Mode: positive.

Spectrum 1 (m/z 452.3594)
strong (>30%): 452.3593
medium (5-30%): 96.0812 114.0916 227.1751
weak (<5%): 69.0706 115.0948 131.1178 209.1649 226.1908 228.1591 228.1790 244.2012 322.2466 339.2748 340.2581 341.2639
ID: Low-mass fragments fit 131.1178 C6H15N2O+, 114.0916 C6H12NO+, 96.0812 C6H10N+. Observed at 102 s.

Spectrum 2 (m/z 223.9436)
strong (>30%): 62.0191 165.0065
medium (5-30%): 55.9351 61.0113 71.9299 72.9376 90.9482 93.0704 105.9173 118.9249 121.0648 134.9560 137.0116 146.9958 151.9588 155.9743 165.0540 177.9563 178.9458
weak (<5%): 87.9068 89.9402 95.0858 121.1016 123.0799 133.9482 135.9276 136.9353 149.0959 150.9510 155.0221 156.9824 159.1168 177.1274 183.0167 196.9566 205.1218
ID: Likely inorganic or metal-containing ion. Confidence 0.80. Observed at 103 s.

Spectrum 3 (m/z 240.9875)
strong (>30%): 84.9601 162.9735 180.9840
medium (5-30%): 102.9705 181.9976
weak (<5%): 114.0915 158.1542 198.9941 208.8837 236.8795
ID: Likely inorganic or metal-containing ion. Confidence 0.80. Observed at 103 s.

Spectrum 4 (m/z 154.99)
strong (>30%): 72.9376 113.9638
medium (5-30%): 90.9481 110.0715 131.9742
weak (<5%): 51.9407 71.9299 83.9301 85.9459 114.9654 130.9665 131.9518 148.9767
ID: Likely inorganic or metal-containing ion. Confidence 0.80. Observed at 104 s.

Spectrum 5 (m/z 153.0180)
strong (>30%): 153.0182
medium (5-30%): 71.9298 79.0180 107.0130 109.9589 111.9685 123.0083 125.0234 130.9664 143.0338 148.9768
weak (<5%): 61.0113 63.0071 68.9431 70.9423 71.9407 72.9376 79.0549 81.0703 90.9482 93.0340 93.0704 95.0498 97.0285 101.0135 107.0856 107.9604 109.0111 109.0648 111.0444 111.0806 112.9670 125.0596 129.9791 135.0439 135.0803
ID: Low-mass fragments fit 125.0234 C6H5O3+, 97.0285 C5H5O2+, 93.0340 C6H5O+, 79.0180 C5H3O+. Observed at 105 s.

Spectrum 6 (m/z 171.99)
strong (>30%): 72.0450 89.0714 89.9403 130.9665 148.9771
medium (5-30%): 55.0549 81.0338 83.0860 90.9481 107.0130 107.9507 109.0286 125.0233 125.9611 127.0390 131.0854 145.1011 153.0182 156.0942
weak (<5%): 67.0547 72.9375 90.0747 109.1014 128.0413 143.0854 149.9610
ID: Likely inorganic or metal-containing ion. Confidence 0.80. Observed at 106 s.

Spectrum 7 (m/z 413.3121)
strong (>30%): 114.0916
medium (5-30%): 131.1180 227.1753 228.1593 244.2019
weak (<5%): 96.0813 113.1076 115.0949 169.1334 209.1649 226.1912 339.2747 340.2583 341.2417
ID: Low-mass fragments fit 131.1180 C6H15N2O+, 114.0916 C6H12NO+. Observed at 108 s.

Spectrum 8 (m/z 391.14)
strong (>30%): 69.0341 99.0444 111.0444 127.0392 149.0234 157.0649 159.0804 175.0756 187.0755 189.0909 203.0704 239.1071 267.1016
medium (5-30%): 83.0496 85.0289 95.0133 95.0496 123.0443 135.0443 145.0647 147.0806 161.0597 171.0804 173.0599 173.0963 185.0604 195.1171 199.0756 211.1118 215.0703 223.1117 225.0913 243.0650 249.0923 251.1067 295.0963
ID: Low-mass fragments fit 127.0392 C6H7O3+, 123.0443 C7H7O2+, 111.0444 C6H7O2+, 99.0444 C5H7O2+, 95.0496 C6H7O+, 95.0133 C5H3O2+, 85.0289 C4H5O2+, 83.0496 C5H7O+, 69.0341 C4H5O+. Observed at 108 s.

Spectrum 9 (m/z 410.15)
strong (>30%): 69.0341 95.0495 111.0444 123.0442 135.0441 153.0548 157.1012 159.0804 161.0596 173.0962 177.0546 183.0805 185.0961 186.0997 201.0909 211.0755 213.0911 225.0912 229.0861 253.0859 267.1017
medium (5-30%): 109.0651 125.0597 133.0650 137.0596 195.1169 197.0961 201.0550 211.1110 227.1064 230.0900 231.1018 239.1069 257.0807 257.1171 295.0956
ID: Low-mass fragments fit 157.1012 C12H13+, 153.0548 C8H9O3+, 125.0597 C7H9O2+, 123.0442 C7H7O2+, 111.0444 C6H7O2+, 109.0651 C7H9O+, 95.0495 C6H7O+, 69.0341 C4H5O+. Observed at 109 s.

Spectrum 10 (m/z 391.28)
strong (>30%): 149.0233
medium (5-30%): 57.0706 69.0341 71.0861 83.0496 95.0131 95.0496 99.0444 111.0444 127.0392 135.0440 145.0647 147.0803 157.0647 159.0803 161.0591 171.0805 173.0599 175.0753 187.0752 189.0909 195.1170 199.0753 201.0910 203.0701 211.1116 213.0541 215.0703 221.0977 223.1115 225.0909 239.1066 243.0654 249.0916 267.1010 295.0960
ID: Low-mass fragments fit 127.0392 C6H7O3+, 111.0444 C6H7O2+, 99.0444 C5H7O2+, 95.0496 C6H7O+, 95.0131 C5H3O2+, 83.0496 C5H7O+, 71.0861 C5H11+, 69.0341 C4H5O+. Observed at 110 s.

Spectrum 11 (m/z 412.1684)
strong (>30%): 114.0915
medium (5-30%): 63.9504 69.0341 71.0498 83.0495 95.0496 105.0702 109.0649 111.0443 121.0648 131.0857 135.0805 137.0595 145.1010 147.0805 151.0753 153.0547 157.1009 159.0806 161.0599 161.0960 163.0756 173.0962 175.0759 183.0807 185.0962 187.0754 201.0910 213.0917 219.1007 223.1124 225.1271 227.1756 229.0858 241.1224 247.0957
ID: Best ion formula, uncertain: C20H27O9+. The selected precursor is its M+1 isotope peak. Confidence 0.71. Observed at 110 s.

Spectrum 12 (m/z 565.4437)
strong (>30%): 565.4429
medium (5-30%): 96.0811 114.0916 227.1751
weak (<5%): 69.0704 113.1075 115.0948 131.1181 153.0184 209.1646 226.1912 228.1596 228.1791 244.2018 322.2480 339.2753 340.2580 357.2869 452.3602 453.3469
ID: Low-mass fragments fit 131.1181 C6H15N2O+, 114.0916 C6H12NO+, 96.0811 C6H10N+. Observed at 114 s.

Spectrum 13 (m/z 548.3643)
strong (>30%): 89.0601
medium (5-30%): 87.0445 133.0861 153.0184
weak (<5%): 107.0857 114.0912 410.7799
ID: Low-mass fragments fit 89.0601 C4H9O2+, 87.0445 C4H7O2+. Observed at 115 s.

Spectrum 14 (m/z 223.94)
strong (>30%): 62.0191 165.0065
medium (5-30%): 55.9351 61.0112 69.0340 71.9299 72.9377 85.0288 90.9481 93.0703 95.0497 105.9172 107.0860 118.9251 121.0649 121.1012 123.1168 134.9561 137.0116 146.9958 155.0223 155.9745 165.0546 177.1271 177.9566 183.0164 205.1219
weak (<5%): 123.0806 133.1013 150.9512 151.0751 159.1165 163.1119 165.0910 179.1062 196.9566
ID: Unassigned. Observed at 115 s.

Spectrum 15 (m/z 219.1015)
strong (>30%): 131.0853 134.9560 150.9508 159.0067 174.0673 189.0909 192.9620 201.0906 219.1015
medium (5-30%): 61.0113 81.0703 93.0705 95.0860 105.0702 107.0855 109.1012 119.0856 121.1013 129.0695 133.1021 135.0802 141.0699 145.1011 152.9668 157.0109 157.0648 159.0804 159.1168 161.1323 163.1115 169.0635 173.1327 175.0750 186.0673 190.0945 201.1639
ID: Low-mass fragments fit 159.1168 C12H15+, 145.1011 C11H13+, 141.0699 C11H9+, 131.0853 C10H11+, 129.0695 C10H9+, 119.0856 C9H11+, 109.1012 C8H13+, 107.0855 C8H11+, 105.0702 C8H9+, 95.0860 C7H11+, 93.0705 C7H9+, 81.0703 C6H9+. Observed at 116 s.

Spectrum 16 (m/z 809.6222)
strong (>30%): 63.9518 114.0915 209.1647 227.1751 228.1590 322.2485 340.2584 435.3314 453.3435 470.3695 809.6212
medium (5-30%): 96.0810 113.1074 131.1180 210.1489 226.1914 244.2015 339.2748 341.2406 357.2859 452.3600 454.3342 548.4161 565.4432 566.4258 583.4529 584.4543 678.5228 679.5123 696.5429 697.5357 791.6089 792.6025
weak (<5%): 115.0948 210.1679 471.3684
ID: Low-mass fragments fit 131.1180 C6H15N2O+, 114.0915 C6H12NO+, 113.1074 C6H13N2+, 96.0810 C6H10N+. Observed at 116 s.

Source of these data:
Organism: Euphorbiaceae
MS platform: Q-Exactive Plus
Preparation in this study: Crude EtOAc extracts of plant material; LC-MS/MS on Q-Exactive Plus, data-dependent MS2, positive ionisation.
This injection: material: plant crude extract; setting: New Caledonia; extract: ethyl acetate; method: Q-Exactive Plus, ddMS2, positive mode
Dataset: New Caledonian Euphorbiaceae part2
Accession: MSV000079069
